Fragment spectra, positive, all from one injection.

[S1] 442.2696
206.1178	100 C12H16NO2+
205.1345	30 C12H17N2O+
442.2681	25 C25H36N3O4+ precursor
107.0494	19 C7H7O+
207.1179	17 C16H15+
294.2182	15 C16H28N3O2+
277.1900	14 C16H25N2O2+
276.2073	11 C16H26N3O+
220.1318	9
116.0703	9 C5H10NO2+
357.0949	9
164.1093	9
223.1453	8 C12H19N2O2+
425.2429	8 C25H33N2O4+
208.1259	8
120.0817	7 C8H10N+
136.0769	6 C8H10NO+
189.0820	6
Result: C25H36N3O4+; most likely C25H35N3O4 as [M+H]+. No structure assigned. RT 186 s.
Ranked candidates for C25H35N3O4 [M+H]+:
O=C(CCc1ccc(O)cc1)NCCCCNCCCNC(=O)CCc1ccc(O)cc1 (in silico): 9%
NCCCCN(CCCNC(=O)CCc1ccc(O)cc1)C(=O)CCc1ccc(O)cc1 (in silico): 8%
other: 83%

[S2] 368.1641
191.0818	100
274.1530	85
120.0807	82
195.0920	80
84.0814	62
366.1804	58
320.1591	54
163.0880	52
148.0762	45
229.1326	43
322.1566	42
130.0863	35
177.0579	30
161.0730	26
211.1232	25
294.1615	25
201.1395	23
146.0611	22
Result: By mass alone: 120.0807 C8H10N+, 84.0814 C5H10N+. RT 188 s.

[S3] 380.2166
187.1439	100 C9H19N2O2+
120.0798	30
142.1233	24 C8H16NO+
339.2144	22 C17H29N3O4+•
143.1219	20
119.0720	19
86.0955	17 C5H12N+
124.1139	14
101.0719	14 C4H9N2O+
163.0896	13
81.0336	13 C5H5O+
134.0957	13 C9H12N+
331.2128	12
169.1298	12
292.1119	11
190.0883	11
149.0625	11
173.0769	11
Result: Tentatively Thr-Ile-Phe, CCC(C)C(NC(=O)C(N)C(C)O)C(=O)NC(Cc1ccccc1)C(=O)O or a related isomer (C19H29N3O5, [M+H]+). A better scan would help confirm this. RT 191 s.
Ranked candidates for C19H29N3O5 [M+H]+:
Thr-Ile-Phe, CCC(C)C(NC(=O)C(N)C(C)O)C(=O)NC(Cc1ccccc1)C(=O)O: 7%
Ile-Thr-Phe, CCC(C)C(N)C(=O)NC(C(=O)NC(Cc1ccccc1)C(=O)O)C(C)O: 4%
Leu-Thr-Phe, CC(C)CC(N)C(=O)NC(C(=O)NC(Cc1ccccc1)C(=O)O)C(C)O: 4%
Thr-Leu-Phe, CC(C)CC(NC(=O)C(N)C(C)O)C(=O)NC(Cc1ccccc1)C(=O)O: 3%
other: 82%

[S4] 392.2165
98.0964	100 C6H12N+
199.1459	79 C10H19N2O2+
319.1723	45
110.0728	41
155.1185	35 C8H15N2O+
132.0803	28 C9H10N+
175.1185	28
84.0802	27 C5H10N+
88.0767	26 C4H10NO+
116.0700	25 C5H10NO2+
193.0695	25
263.1031	24 C13H15N2O4+
269.1741	23
329.1768	23
148.1108	23
164.1104	23
204.1031	23 C12H14NO2+
181.1308	22
Result: Ion formula probably C20H30N3O5+. A better scan would help confirm this. RT 191 s.

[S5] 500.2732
206.1170	100 C12H16NO2+
130.0871	60 C6H12NO2+
205.1323	44
207.1207	28
128.1118	22
107.0498	21 C7H7O+
352.2195	21
110.0727	19
500.2754	19 C27H38N3O6+ precursor
197.1270	19
85.0826	18
223.1431	18 C12H19N2O2+
164.1041	17 C5H14N3O3+
416.2267	17
258.0890	17 C13H12N3O3+
84.0811	16 C5H10N+
277.1926	16 C16H25N2O2+
86.0968	15 C5H12N+
Result: Ion formula probably C27H38N3O6+. A better scan would help confirm this. RT 191 s.

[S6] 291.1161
170.0966	100 C12H12N+
144.0818	80 C10H10N+
156.0806	30 C11H10N+
168.0804	26 C12H10N+
130.0654	25 C9H8N+
188.0723	24 C11H10NO2+
146.0602	23 C9H8NO+
171.0987	18
155.0740	18 C11H9N+•
182.0986	14
129.0720	14
145.0822	13
167.0730	10 C12H9N+•
243.1097	10
143.0826	10 C6H11N2O2+
154.0665	10 C11H8N+
169.0870	10
170.0609	8 C11H8NO+
Result: C15H19N2O2S+; most likely C15H18N2O2S as [M+H]+. No structure assigned. RT 193 s.
Ranked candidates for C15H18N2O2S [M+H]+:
CSCCC1NC(C(=O)O)Cc2c1[nH]c1ccccc21 (in silico): 18%
other: 82%

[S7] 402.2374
206.1180	100 C12H16NO2+
134.0977	80 C9H12N+
107.0503	49 C7H7O+
366.2175	36 C22H28N3O2+
385.2132	35 C22H29N2O4+
219.1475	32
384.2254	26
201.1405	26 C13H17N2+
161.1097	26
120.0812	25 C8H10N+
207.1229	25
162.0918	24 C10H12NO+
159.0929	24 C10H11N2+
170.0618	21 C11H8NO+
149.0613	20 C9H9O2+
301.1023	20
194.1345	19
136.1115	19 C9H14N+
Result: Ion formula probably C22H32N3O4+. RT 193 s.

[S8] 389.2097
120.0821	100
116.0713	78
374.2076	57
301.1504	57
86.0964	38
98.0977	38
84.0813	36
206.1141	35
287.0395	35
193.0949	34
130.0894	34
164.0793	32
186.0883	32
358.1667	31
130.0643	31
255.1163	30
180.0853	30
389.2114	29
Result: Neutral losses: CH5N to 358.1667. By mass alone: 120.0821 C8H10N+, 116.0713 C5H10NO2+, 98.0977 C6H12N+, 86.0964 C5H12N+, 84.0813 C5H10N+. RT 193 s.

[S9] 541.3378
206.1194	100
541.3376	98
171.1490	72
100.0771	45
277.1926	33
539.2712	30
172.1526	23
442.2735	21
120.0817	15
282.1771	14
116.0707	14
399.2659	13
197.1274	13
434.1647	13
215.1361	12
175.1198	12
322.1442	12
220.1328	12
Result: By mass alone: 120.0817 C8H10N+, 116.0707 C5H10NO2+, 100.0771 C5H10NO+. RT 195 s.

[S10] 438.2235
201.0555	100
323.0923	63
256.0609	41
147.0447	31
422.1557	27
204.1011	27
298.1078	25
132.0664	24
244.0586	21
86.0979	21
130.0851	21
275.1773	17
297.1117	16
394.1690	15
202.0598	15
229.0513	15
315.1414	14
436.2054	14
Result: By mass alone: 132.0664 C5H10NO3+, 86.0979 C5H12N+. RT 196 s.

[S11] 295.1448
195.0921	100 C13H11N2+
295.1425	19 C18H19N2O2+ precursor
196.0965	11
118.0670	4
134.0954	4
165.0662	4
169.0826	4
162.0991	4
272.9086	4
175.0859	3
277.1437	3
120.0860	3
144.0764	3
110.0721	3
220.0833	3
200.1270	3
197.0987	3
Result: Ion formula probably C18H19N2O2+. RT 197 s.

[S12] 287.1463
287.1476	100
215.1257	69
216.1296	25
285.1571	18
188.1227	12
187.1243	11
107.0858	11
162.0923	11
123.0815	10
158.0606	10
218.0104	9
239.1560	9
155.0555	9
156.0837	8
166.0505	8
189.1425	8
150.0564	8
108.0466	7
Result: Ion formula C12H24NaO6+; adduct and structure open. A better scan would help confirm this. RT 198 s.

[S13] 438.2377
147.0449	100 C9H7O2+ coumaroyl acylium
204.1031	91 C12H14NO2+ (*CCCNC(=O)C=Cc1ccc(O)cc1)
348.1244	60
275.1768	38 C16H23N2O2+
292.2006	37 C16H26N3O2+
436.2158	37
205.1052	32
130.0868	31 C6H12NO2+
120.0802	27 C8H10N+
119.0479	26 C6H5N3+•
362.1382	23
349.1300	21
225.0977	20
178.1333	20 C10H16N3+
221.1267	20
279.1337	20 C14H19N2O4+
291.0668	20
419.1948	19
Result: [M+H]+ of C25H31N3O4, probably Dicoumaroyl Spermidine, O=C(C=Cc1ccc(O)cc1)NCCCCNCCCNC(=O)C=Cc1ccc(O)cc1. RT 202 s.
Ranked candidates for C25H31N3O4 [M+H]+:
Dicoumaroyl Spermidine, O=C(C=Cc1ccc(O)cc1)NCCCCNCCCNC(=O)C=Cc1ccc(O)cc1: 82%
other: 18%

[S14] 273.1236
162.0562	100 C9H8NO2+
273.1247	21 C15H17N2O3+ precursor
163.0609	15
196.1140	13 C14H14N+
84.0821	12 C5H10N+
144.0863	10
134.0604	9 C8H8NO+
116.0513	9
147.9836	9
201.0559	8 C12H9O3+
104.0525	8
144.0458	8 C9H6NO+
107.0487	7 C7H7O+
135.0606	7
234.9543	7
194.0950	7
229.1287	6
131.0878	6
Result: C15H17N2O3+; most likely C15H16N2O3 as [M+H]+. No structure assigned. RT 202 s.

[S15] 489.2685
199.1436	100 C10H19N2O2+
120.0811	32 C8H10N+
171.1489	28 C9H19N2O+
263.1389	25 C14H19N2O3+
116.0729	22
200.1491	20
231.1360	16 C10H19N2O4+
227.1398	16 C11H19N2O3+
121.0863	13
98.0966	12 C6H12N+
86.0966	11 C5H12N+
323.0998	9 C13H15N4O6+
84.0795	9
143.1201	9
144.0992	9
110.0723	8 C5H8N3+
253.0597	7 C14H9N2O3+
207.0309	7
Result: Ion formula probably C25H37N4O6+. A better scan would help confirm this. RT 203 s.

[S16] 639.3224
236.1130	100 C9H18NO6+
349.1976	39
263.1388	30 C14H19N2O3+
377.1914	20
237.1164	16
116.0709	12 C5H10NO2+
350.2006	11
524.2592	8 C25H38N3O9+
293.1488	6 C15H21N2O4+
120.0815	6 C8H10N+
331.1835	6
215.1412	6 C10H19N2O3+
264.1435	5
218.1016	5
378.1921	5
639.3139	5
132.0648	4
295.1654	4 C15H23N2O4+
Result: C30H47N4O11+; most likely C30H46N4O11 as [M+H]+. No structure assigned. RT 204 s.
Ranked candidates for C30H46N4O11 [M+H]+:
CC(C)CC(NC(=O)C(NCC(=O)C(O)C(O)C(O)CO)C(C)O)C(=O)NC(Cc1ccccc1)C(=O)N1CCCC1C(=O)O (in silico): 9%
CCC(C)C(NC(=O)C(NCC(=O)C(O)C(O)C(O)CO)C(C)O)C(=O)NC(Cc1ccccc1)C(=O)N1CCCC1C(=O)O (in silico): 9%
other: 82%

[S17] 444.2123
251.1389	100 C13H19N2O3+
444.2123	35 C23H30N3O6+ precursor
166.0513	29 C8H8NO3+
297.1441	24 C14H21N2O5+
319.1640	23 C17H23N2O4+
252.1431	16
144.1012	14 C7H14NO2+
108.0439	14 C6H6NO+
156.0772	14 C6H10N3O2+
188.1433	13 C13H18N+
148.0784	13
273.1599	12 C16H21N2O2+
126.0545	11 C6H8NO2+
120.0795	11
234.1474	9
146.1055	9
138.0579	8
224.0955	8
Result: C23H30N3O6+; most likely C23H29N3O6 as [M+H]+. No structure assigned. A better scan would help confirm this. RT 207 s.

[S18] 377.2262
200.1290	100 C10H18NO3+
323.1960	47 C17H27N2O4+
120.0799	30 C8H10N+
166.1235	28 C10H16NO+
182.1164	25
164.1084	19 C10H14NO+
218.1379	18 C10H20NO4+
126.0565	14 C6H8NO2+
217.1384	12
86.0960	12 C5H12N+
108.0458	11 C6H6NO+
201.1303	10
221.1643	9
114.0535	9
172.1176	9
324.1992	9
177.0922	8 C11H13O2+
263.1352	8
Result: C17H33N2O7+; most likely C17H32N2O7 as [M+H]+. No structure assigned. RT 207 s.

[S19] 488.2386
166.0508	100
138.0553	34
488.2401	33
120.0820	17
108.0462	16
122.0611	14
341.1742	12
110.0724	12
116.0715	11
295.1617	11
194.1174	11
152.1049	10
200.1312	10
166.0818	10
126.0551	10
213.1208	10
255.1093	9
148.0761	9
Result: By mass alone: 122.0611 C7H8NO+, 120.0820 C8H10N+, 116.0715 C5H10NO2+. RT 211 s.

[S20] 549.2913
146.0819	100 C6H12NO3+
259.1658	74 C12H23N2O4+
116.0712	41 C5H10NO2+
263.1386	37 C14H19N2O3+
287.1613	26 C13H23N2O5+
100.0765	25 C5H10NO+
120.0816	25 C8H10N+
239.1766	12 C13H23N2O2+
260.1686	11
264.1424	8
288.1641	7
547.3273	7
213.1591	6 C11H21N2O2+
434.2268	6 C22H32N3O6+
147.0861	6
86.0962	5 C5H12N+
267.1687	5
241.1551	5 C12H21N2O3+
Result: Ion formula probably C27H41N4O8+. RT 212 s.

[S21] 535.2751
245.1505	100 C11H21N2O4+
116.0713	97 C5H10NO2+
263.1396	85 C14H19N2O3+
132.0654	80 C5H10NO3+
225.1604	76 C12H21N2O2+
130.0856	65
120.0821	56 C8H10N+
243.1700	43 C12H23N2O3+
253.1543	41 C13H21N2O3+
273.1465	31 C12H21N2O5+
264.1408	23
112.0763	22 C6H10NO+
246.1535	18
226.1629	16
144.0816	14 C10H10N+
121.0852	12
217.0712	12
274.1483	12
Result: C26H39N4O8+; most likely C26H38N4O8 as [M+H]+. No structure assigned. RT 212 s.

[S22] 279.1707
120.0812	100 C8H10N+
191.0862	27
103.0545	19 C8H7+
205.1006	17
218.1089	17
203.0853	14
105.0702	14 C8H9+
178.0798	13
233.1321	13
121.0852	12
117.0716	11
91.0547	10 C7H7+
234.1331	9
179.0868	9 C14H11+
155.0859	8 C12H11+
192.0909	8
219.1105	6
204.0942	6
Result: Tentatively Phenylalanylisoleucine, CCC(C)C(NC(=O)C(N)Cc1ccccc1)C(=O)O or a related isomer (C15H22N2O3, [M+H]+). RT 218 s.

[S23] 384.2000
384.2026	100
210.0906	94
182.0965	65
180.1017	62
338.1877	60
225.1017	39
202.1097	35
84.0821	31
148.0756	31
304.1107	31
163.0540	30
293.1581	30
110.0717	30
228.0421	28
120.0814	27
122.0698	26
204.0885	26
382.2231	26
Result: By mass alone: 120.0814 C8H10N+, 84.0821 C5H10N+. RT 218 s.

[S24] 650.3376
247.1280	100
250.1284	75 C10H20NO6+
360.2129	64 C16H30N3O6+
263.1389	60 C14H19N2O3+
363.2123	35
388.2078	35
391.2023	26 C12H31N4O10+
213.1584	26
342.2000	26
100.0749	25
248.1303	24
120.0822	23 C8H10N+
538.2756	22 C26H40N3O9+
274.1416	21 C11H20N3O5+
116.0687	20
195.1492	18 C11H19N2O+
361.2139	17
203.0978	16
Result: C31H48N5O10+; most likely C31H47N5O10 as [M+H]+. No structure assigned. RT 219 s.

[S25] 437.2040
437.2029	100 C23H30N2NaO5+ precursor
129.1037	16 C6H13N2O+
194.1177	14 C11H16NO2+
120.0814	11 C8H10N+
249.1077	10
128.0725	9
127.0410	9 C9H5N+•
305.1259	9 C17H18N2NaO2+
253.0975	9 C15H13N2O2+
201.0910	9 C13H13O2+
191.0720	8 C11H11O3+
209.1054	8 C12H14N2Na+
373.2051	8
148.0768	8 C9H10NO+
255.1573	7 C12H24NaO4+
319.2998	7
422.1789	7
258.1288	7
Result: C23H30N2NaO5+; most likely C23H30N2O5 as [M+Na]+. No structure assigned. Another ion of the same compound would help confirm this. RT 219 s.

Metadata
Organism or sample type: Mus musculus
Acquired on: maXis
Study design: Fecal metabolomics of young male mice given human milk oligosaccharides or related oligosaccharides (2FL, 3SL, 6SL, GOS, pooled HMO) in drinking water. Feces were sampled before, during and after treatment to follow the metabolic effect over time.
Sample: treatment: HMO in drinking water; material: feces; method: C18 reverse phase, positive ESI LC-MS/MS; treatment stage: Treatment; time: day of treatment: d3
Keywords: Metabolomics
